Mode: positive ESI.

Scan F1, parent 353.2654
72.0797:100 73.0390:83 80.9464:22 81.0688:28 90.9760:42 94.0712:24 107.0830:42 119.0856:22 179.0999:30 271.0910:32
Low-mass fragments fit 119.0856 C9H11+, 73.0390 C2H5N2O+, 72.0797 C4H10N+. No formula scored well. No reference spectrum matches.

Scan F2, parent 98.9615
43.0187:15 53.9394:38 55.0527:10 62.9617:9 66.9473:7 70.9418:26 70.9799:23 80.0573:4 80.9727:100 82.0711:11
Likely inorganic or metal-containing ion. Confidence 0.80.

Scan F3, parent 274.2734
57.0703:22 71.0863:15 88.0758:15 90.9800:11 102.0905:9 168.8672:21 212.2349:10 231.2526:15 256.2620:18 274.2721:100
Tentatively Lauryldiethanolamine, CCCCCCCCCCCCN(CCO)CCO or a related isomer (C16H35NO2, [M+H]+).

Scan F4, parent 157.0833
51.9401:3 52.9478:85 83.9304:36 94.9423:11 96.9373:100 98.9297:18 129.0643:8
Likely inorganic or metal-containing ion. Confidence 0.80.

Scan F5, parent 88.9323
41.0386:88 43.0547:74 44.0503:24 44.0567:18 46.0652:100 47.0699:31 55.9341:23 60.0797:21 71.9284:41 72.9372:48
Reads as iron adduct ion (FeHO2+). Confidence 0.97.

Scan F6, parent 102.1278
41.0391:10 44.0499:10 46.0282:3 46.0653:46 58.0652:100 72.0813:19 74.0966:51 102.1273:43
Likely Triethylamine, CCN(CC)CC (C6H15N, [M+H]+). Class: Organonitrogen compounds. Confidence 0.80.
Ranked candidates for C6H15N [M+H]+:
Triethylamine, CCN(CC)CC (80%)
other (20%)
Annotated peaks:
102.1273: precursor
74.0966: C4H12N+ (C2H4 lost)
72.0813: C4H10N+ (C2H6 lost)
58.0652: C3H8N+ (C3H8 lost)
46.0653: C2H8N+ (C4H8 lost)
44.0499: C2H6N+ (C4H10 lost)
41.0391: C3H5+ (C3H11N lost)

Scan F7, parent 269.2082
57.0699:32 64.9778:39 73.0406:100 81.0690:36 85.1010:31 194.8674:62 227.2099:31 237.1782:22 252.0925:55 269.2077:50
Low-mass fragments fit 85.1010 C6H13+, 57.0699 C4H9+. No formula scored well. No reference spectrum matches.

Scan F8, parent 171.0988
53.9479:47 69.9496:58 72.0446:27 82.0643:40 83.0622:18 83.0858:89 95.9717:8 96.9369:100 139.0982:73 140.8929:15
No formula scored well. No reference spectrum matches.

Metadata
Species: Homo sapiens
MS platform: 6545 Q-TOF LC/MS
Study: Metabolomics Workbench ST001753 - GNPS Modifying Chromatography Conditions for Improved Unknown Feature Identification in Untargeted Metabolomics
